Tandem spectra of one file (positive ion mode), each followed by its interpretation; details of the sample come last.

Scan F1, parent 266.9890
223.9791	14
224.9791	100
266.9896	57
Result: Likely inorganic or metal-containing ion. Estimated probability 0.80. Eluted at 68.8 min.

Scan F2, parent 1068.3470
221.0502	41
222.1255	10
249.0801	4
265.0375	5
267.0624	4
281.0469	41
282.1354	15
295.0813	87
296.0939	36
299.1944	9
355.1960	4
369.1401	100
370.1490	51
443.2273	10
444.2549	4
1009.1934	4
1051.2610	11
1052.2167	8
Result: Likely siloxane background ion. This scan alone may not settle the call. Estimated probability 0.93. Eluted at 68.9 min.

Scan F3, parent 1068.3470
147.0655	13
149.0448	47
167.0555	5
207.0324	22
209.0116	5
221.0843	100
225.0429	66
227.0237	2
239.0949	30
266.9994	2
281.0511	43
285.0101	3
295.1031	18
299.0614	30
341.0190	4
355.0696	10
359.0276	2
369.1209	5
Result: Low-mass fragments fit 149.0448 C5H9O5+, 147.0655 C6H11O4+. Eluted at 68.9 min.

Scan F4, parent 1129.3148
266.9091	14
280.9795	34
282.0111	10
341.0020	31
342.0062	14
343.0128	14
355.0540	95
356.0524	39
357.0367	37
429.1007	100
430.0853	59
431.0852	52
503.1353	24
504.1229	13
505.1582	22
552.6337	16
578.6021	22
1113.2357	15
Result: Likely siloxane background ion. This scan alone may not settle the call. Estimated probability 0.93. Eluted at 69.0 min.

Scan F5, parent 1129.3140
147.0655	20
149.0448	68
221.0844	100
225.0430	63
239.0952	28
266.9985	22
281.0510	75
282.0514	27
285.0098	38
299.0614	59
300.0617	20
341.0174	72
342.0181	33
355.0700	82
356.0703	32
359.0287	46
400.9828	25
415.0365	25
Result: Low-mass fragments fit 149.0448 C5H9O5+, 147.0655 C6H11O4+. Eluted at 69.0 min.

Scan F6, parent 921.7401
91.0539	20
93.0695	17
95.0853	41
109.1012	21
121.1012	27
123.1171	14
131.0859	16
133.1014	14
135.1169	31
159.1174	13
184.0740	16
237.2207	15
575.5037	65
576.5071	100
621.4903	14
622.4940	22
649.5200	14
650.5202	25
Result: Low-mass fragments fit 159.1174 C12H15+, 135.1169 C10H15+, 133.1014 C10H13+, 131.0859 C10H11+, 123.1171 C9H15+, 121.1012 C9H13+, 109.1012 C8H13+, 95.0853 C7H11+, 93.0695 C7H9+, 91.0539 C7H7+. Often a marker: 91.0539 (benzyl or tropylium); isomers are possible. Eluted at 69.4 min.

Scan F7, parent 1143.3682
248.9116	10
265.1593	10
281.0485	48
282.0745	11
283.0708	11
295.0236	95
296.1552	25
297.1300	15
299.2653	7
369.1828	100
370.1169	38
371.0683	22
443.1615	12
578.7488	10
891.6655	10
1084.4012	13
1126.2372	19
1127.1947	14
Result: Ion formula probably C56H64NaO24+. Estimated probability 0.55. Eluted at 69.4 min.
Annotated peaks: 265.1593: C19H21O+; 281.0485: C7H14NaO10+; 282.0745: C13H14O7+•; 296.1552: C23H20+•; 297.1300: C13H22NaO6+; 369.1828: C24H26NaO2+; 370.1169: C22H19NaO4+•; 443.1615: C29H24NaO3+

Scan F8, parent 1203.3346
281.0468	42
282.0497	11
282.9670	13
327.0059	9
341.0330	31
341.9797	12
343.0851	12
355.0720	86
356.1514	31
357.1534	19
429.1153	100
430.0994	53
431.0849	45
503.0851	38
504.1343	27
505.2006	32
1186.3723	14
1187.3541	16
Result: Likely siloxane background ion. This scan alone may not settle the call. Estimated probability 0.93. Eluted at 69.5 min.

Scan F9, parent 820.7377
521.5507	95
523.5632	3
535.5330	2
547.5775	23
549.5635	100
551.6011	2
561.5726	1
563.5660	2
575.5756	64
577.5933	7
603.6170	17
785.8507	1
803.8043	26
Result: The ion is C51H98NO6+. This scan alone may not settle the call. Eluted at 69.6 min.

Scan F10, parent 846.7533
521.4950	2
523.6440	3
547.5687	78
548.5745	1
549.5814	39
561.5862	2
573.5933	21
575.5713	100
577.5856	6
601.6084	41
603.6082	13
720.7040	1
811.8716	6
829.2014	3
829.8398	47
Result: Ion formula probably C53H100NO6+. Eluted at 69.8 min.

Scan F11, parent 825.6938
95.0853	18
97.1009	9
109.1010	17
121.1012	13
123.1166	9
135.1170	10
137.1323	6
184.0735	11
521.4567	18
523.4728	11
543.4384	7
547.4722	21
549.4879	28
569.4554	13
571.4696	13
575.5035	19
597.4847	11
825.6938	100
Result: Low-mass fragments fit 137.1323 C10H17+, 135.1170 C10H15+, 123.1166 C9H15+, 121.1012 C9H13+, 109.1010 C8H13+, 97.1009 C7H13+, 95.0853 C7H11+. Eluted at 69.8 min.

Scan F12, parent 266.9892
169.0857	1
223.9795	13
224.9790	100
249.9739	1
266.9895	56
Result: Likely inorganic or metal-containing ion. Estimated probability 0.80. Eluted at 69.9 min.

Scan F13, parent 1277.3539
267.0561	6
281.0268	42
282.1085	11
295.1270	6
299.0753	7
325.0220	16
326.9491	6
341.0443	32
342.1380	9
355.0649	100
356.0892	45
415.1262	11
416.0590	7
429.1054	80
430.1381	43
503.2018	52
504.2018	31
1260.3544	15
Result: Likely siloxane background ion. This scan alone may not settle the call. Estimated probability 0.93. Eluted at 70.0 min.

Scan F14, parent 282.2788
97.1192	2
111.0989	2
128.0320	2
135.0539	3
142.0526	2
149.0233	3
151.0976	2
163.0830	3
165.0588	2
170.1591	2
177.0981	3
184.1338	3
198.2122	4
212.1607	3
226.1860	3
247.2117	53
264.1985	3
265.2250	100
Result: The ion is C18H36NO+. This scan alone may not settle the call. Much of the strong signal is not assigned to this ion. Eluted at 70.2 min.

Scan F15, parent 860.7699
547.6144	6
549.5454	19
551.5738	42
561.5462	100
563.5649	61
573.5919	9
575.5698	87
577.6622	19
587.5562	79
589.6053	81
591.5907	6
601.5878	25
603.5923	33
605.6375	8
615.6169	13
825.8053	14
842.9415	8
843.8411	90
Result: Ion formula probably C54H102NO6+. Eluted at 70.3 min.

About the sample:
Organism: Homo sapiens
Acquired on: LTQ Orbitrap Velos
Sample: method: lipidomics, positive mode; treatment: icMERS-CoV infection; material: Calu-3 2B4 cells; time: 12 hours
Title: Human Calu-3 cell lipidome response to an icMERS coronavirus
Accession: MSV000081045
